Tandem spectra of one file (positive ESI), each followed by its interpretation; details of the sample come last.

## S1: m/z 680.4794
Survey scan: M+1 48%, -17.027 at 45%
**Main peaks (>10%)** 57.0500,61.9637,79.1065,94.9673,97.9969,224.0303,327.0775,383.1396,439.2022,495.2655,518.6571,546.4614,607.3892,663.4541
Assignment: Likely Tris(2,4-di-tert-butylphenyl)phosphate, CC(C)(C)c1ccc(OP(=O)(Oc2ccc(C(C)(C)C)cc2C(C)(C)C)Oc2ccc(C(C)(C)C)cc2C(C)(C)C)c(C(C)(C)C)c1 or a close isomer (C42H63O4P, [M+NH4]+). RT = 33 s Collision energy 35.

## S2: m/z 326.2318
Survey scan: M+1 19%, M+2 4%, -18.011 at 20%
**Main peaks (>10%)** 59.0498 [C3H7O+],87.0445 [C4H7O2+],99.0445 [C5H7O2+],117.0911 [C6H13O2+],175.1327 [C9H19O3+],309.2268
**Other peaks (<10%)** 57.0342 [C3H5O+],89.0602,115.0755 [C6H11O2+],119.0857 [C9H11+],133.1011 [C10H13+],182.1777,220.1147,228.1832
Assignment: Likely formula C18H28O4 ([M+NH4]+, ion C18H32NO4+). Confidence 0.88. RT = 97 s Collision energy 35.

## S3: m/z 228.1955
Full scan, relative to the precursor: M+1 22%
**Main peaks (>10%)** 67.0550 [C5H7+],69.0705 [C5H9+],71.0497 [C4H7O+],81.0704 [C6H9+],83.0861 [C6H11+],95.0496 [C6H7O+],95.0859 [C7H11+],97.1014 [C7H13+],109.1014 [C8H13+],141.0004,170.0270,175.1481 [C13H19+],193.1585 [C13H21O+],228.1957 [C13H26NO2+ (precursor)]
Assignment: Ion formula C13H26NO2+; adduct and structure open. Confidence 1.00. RT = 42 s Collision energy 35.

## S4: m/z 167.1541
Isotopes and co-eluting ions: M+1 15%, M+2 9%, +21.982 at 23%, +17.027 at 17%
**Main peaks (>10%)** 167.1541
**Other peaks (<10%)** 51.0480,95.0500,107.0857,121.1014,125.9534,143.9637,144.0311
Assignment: Tentative composition C10H19N2+. RT = 11 s Collision energy 35.

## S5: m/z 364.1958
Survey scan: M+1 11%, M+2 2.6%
**Main peaks (>10%)** 99.0444 [C5H7O2+]
**Other peaks (<10%)** 55.0186
Assignment: [M+NH4]+ of C16H26O8, probably C=CC(=O)OCCOCCOCCOCCOCCOC(=O)C=C. Likely class: Carboxylic acids and derivatives. Confidence 0.77. RT = 90 s Collision energy 35.
Possible structures for C16H26O8 [M+NH4]+ (probability): C=CC(=O)OCCOCCOCCOCCOCCOC(=O)C=C 77% | none of these 23%

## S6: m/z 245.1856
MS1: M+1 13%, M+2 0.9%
**Main peaks (>10%)** 86.0969 [C5H12N+],245.1857 [C12H25N2O3+ (precursor)]
**Other peaks (<10%)** 69.0705,131.0855 [C10H11+],132.1019
Assignment: Tentatively H-Leu-Ile-OH, CCC(C)C(NC(=O)C(N)CC(C)C)C(=O)O or a related isomer (C12H24N2O3, [M+H]+). Confidence 0.51. RT = 115 s Collision energy 35.
Possible structures for C12H24N2O3 [M+H]+ (probability): Isoleucylisoleucine, CCC(C)C(N)C(=O)NC(C(=O)O)C(C)CC 6% | Leucylleucine, CC(C)CC(N)C(=O)NC(CC(C)C)C(=O)O 5% | H-Leu-Ile-OH, CCC(C)C(NC(=O)C(N)CC(C)C)C(=O)O 5% | H-Ile-Leu-OH, CCC(C)C(N)C(=O)NC(CC(C)C)C(=O)O 4% | none of these 80%

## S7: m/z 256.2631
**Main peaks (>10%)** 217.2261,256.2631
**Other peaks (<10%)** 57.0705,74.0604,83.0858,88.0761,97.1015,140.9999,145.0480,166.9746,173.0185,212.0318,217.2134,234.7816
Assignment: Ion formula C16H34NO+; adduct and structure open. A better scan would help confirm this. The spectrum may be mixed. RT = 48 s Collision energy 35.

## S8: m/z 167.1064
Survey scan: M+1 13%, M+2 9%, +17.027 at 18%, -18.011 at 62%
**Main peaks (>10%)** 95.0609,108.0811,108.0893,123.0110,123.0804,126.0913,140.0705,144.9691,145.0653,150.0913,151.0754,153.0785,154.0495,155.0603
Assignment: Ion formula C10H15O2+; adduct and structure open. A better scan would help confirm this. Much of the strong signal is not assigned to this ion. RT = 120 s Collision energy 35.

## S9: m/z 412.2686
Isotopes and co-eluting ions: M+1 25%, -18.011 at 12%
**Main peaks (>10%)** 87.0446 [C4H7O2+],91.0548 [C7H7+],99.0444 [C5H7O2+],109.0652 [C7H9O+],117.0700 [C9H9+],121.0650 [C8H9O+],129.0701 [C10H9+],131.0856 [C10H11+],143.0856 [C11H11+],145.1011 [C11H13+],215.1497,313.1795 [C20H25O3+],331.1904 [C20H27O4+],377.1801
Assignment: Tentative composition C22H38NO6+. A better scan would help confirm this. Confidence 0.79. RT = 121 s Collision energy 35.

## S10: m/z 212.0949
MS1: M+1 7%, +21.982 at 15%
**Main peaks (>10%)** 212.0948 [C7H18NO4S+ (precursor)]
**Other peaks (<10%)** 58.0659 [C3H8N+],72.0814 [C4H10N+],90.0918 [C4H12NO+],123.0111 [C3H7O3S+],168.0687 [C5H14NO3S+]
Assignment: Ion formula C7H18NO4S+; adduct and structure open. Confidence 1.00. RT = 47 s Collision energy 35.
Possible structures for C7H17NO4S [M+H]+ (probability): C[N+](C)(CCO)CCCS(=O)(=O)[O-] 30% | none of these 70%

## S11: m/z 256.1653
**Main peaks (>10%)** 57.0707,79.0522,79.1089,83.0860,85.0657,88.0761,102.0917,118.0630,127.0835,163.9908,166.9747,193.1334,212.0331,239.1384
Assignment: Tentative composition C12H22N3O3+. The spectrum may be mixed. RT = 67 s Collision energy 35.

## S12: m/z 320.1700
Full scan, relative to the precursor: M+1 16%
**Main peaks (>10%)** 99.0444 [C5H7O2+]
**Other peaks (<10%)** 55.0186 [C3H3O+]
Assignment: [M+NH4]+ of C14H22O7, probably Tetraethylene glycol diacrylate, C=CC(=O)OCCOCCOCCOCCOC(=O)C=C. Confidence 0.74. RT = 78 s Collision energy 35.
Possible structures for C14H22O7 [M+NH4]+ (probability): Tetraethylene glycol diacrylate, C=CC(=O)OCCOCCOCCOCCOC(=O)C=C 74% | none of these 26%

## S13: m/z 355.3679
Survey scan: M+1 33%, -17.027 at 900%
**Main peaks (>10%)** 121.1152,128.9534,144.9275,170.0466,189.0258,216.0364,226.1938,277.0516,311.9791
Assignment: Ion formula C22H47N2O+; adduct and structure open. Another ion of the same compound would help confirm this. Much of the strong signal is not assigned to this ion. RT = 21 s Collision energy 35.

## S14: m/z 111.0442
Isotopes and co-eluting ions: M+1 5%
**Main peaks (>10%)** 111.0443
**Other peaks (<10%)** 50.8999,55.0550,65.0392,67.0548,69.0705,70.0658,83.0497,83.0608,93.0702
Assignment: Losses from the precursor: CO to 83.0497, CO2 to 67.0548, CH2O2 to 65.0392. By mass alone: 83.0497 C5H7O+, 67.0548 C5H7+, 65.0392 C5H5+. RT = 95 s Collision energy 35.

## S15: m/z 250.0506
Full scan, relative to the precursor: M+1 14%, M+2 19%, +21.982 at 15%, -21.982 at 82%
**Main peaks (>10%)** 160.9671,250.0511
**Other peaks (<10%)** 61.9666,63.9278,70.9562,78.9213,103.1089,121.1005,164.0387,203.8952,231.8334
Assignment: Reads as inorganic or metal-containing ion. Confidence 0.65. RT = 60 s Collision energy 35.

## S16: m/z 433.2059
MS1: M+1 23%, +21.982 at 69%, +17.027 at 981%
**Main peaks (>10%)** 83.0497 [C5H7O+],111.0443 [C6H7O2+],155.0701 [C8H11O3+],173.0807 [C8H13O4+],217.1068 [C10H17O5+],433.2061 [C20H33O10+ (precursor)]
**Other peaks (<10%)** 55.0550 [C4H7+],101.0600,113.0599 [C6H9O2+],127.0754 [C7H11O2+],129.0546 [C6H9O3+],389.1799
Assignment: Tentatively 1,4,7,14,17,20-hexaoxacyclohexacosane-8,13,21,26-tetrone, O=C1CCCCC(=O)OCCOCCOC(=O)CCCCC(=O)OCCOCCO1 (C20H32O10, [M+H]+). Likely class: Carboxylic acids and derivatives. Confidence 0.66. RT = 89 s Collision energy 35.
Possible structures for C20H32O10 [M+H]+ (probability): 1,4,7,14,17,20-hexaoxacyclohexacosane-8,13,21,26-tetrone, O=C1CCCCC(=O)OCCOCCOC(=O)CCCCC(=O)OCCOCCO1 66% | none of these 34%

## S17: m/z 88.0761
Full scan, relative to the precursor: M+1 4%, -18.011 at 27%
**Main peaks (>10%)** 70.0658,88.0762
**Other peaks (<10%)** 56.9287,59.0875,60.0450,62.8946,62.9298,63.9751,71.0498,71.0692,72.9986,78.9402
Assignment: Losses from the precursor: NH3 to 71.0498, H2O to 70.0658. By mass alone: 71.0498 C4H7O+, 70.0658 C4H8N+. Often a marker: 70.0658 (proline immonium); isomers are possible. RT = 42 s Collision energy 35.

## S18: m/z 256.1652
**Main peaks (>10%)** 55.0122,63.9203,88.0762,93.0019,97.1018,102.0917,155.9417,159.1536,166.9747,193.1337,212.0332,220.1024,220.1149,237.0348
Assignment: Tentative composition C12H22N3O3+. A better scan would help confirm this. The spectrum may be mixed. RT = 24 s Collision energy 35.

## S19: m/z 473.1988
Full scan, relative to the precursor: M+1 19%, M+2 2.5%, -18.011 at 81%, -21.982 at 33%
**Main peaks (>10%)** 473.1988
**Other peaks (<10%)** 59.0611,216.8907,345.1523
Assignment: Ion formula C20H34NaO11+; adduct and structure open. Another ion of the same compound would help confirm this. RT = 89 s Collision energy 35.

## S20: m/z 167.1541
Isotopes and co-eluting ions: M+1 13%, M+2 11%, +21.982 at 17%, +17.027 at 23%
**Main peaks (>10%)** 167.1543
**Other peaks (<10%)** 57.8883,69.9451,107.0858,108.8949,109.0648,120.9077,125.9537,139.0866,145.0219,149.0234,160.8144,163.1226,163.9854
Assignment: Tentative composition C10H19N2+. A better scan would help confirm this. RT = 48 s Collision energy 35.

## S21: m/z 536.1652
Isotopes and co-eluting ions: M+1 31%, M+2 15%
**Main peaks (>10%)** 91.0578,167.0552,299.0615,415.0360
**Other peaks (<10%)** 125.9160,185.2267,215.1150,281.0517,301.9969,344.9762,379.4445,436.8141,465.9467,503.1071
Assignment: Reads as siloxane background ion. Confidence 0.95. RT = 57 s Collision energy 35.

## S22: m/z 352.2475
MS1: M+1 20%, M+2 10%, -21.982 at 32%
**Main peaks (>10%)** 59.0499 [C3H7O+],67.0549 [C5H7+],69.0705 [C5H9+],81.0704 [C6H9+],87.0445 [C4H7O2+],91.0548 [C7H7+],99.0444 [C5H7O2+],115.0755 [C6H11O2+],117.0700 [C9H9+],129.0699 [C10H9+],145.1012 [C11H13+],205.1216,219.8272,289.1789
Assignment: Likely formula C20H30O4 ([M+NH4]+, ion C20H34NO4+). Confidence 0.75. RT = 91 s Collision energy 35.

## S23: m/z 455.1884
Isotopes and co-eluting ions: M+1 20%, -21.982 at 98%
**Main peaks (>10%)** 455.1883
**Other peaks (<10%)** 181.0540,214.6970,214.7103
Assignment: Ion formula C20H32NaO10+; adduct and structure open. Another ion of the same compound would help confirm this. RT = 78 s Collision energy 35.

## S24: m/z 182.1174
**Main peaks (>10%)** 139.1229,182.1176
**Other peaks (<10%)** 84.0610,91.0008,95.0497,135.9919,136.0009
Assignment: Tentative composition C10H16NO2+. The spectrum may be mixed. RT = 60 s Collision energy 35.

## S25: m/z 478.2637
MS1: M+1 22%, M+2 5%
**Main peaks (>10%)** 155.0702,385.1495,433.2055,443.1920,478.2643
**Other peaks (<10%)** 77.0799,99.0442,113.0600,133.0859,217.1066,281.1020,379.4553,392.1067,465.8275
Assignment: Tentative composition C22H40NO10+. Another ion of the same compound would help confirm this. RT = 97 s Collision energy 35.

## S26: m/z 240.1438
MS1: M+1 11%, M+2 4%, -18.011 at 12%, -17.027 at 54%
**Main peaks (>10%)** 73.0291 [C3H5O2+],89.0602 [C4H9O2+],133.0860 [C6H13O3+],194.1371,195.1226 [C8H19O5+],223.1174 [C9H19O6+],240.1425 [C9H22NO6+ (precursor)]
**Other peaks (<10%)** 107.0706 [C4H11O3+],152.1181,170.1285,177.1115 [C8H17O4+],205.1072 [C9H17O5+],218.7532,222.1313
Assignment: [M+NH4]+ of C9H18O6, probably 2-[2-[2-(2-hydroxyethoxy)ethoxy]ethoxy]ethyl formate, O=COCCOCCOCCOCCO. Likely class: Carboxylic acids and derivatives. Confidence 0.74. RT = 99 s Collision energy 35.
Possible structures for C9H18O6 [M+NH4]+ (probability): 2-[2-[2-(2-hydroxyethoxy)ethoxy]ethoxy]ethyl formate, O=COCCOCCOCCOCCO 74% | none of these 26%

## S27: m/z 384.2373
**Main peaks (>10%)** 57.0342 [C3H5O+],59.0499 [C3H7O+],89.0603 [C4H9O2+],114.0917,117.0912 [C6H13O2+],175.1330 [C9H19O3+],196.1697 [C12H22NO+],213.1958,367.2682
**Other peaks (<10%)** 81.0704 [C6H9+],93.0702 [C7H9+],99.0444 [C5H7O2+],120.0809,210.1851 [C13H24NO+]
Assignment: Likely formula C20H30O6 ([M+NH4]+, ion C20H34NO6+). Confidence 0.76. The spectrum may be mixed. RT = 110 s Collision energy 35.

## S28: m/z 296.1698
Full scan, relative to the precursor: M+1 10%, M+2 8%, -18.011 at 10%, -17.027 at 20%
**Main peaks (>10%)** 59.0499 [C3H7O+],83.0497 [C5H7O+],89.0602 [C4H9O2+],101.0601 [C5H9O2+],111.0444 [C6H7O2+],129.0546 [C6H9O3+],155.0701 [C8H11O3+],173.0808,216.7990,217.1068 [C10H17O5+],261.1331 [C12H21O6+],279.1806
**Other peaks (<10%)** 115.0755 [C6H11O2+],133.0860 [C6H13O3+]
Assignment: Ion formula C12H26NO7+; adduct and structure open. Confidence 0.99. RT = 101 s Collision energy 35.

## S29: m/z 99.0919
**Main peaks (>10%)** 55.0186,58.0659 [C3H8N+],99.0921 [C5H11N2+ (precursor)]
Assignment: Tentative composition C5H11N2+. Confidence 0.53. The spectrum may be mixed. RT = 114 s Collision energy 35.

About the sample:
MS platform: Q Exactive
Treatment: 13C7,15N-labelled homarine
Latitude and longitude as deposited: 48.15 N, 123.01 W
Time: 96 hours
Dose: 90 nM
Setting: Puget Sound seawater, 8 m depth, summer
Material: marine particulate matter on filter
Method: HILIC positive mode DDA
Dataset: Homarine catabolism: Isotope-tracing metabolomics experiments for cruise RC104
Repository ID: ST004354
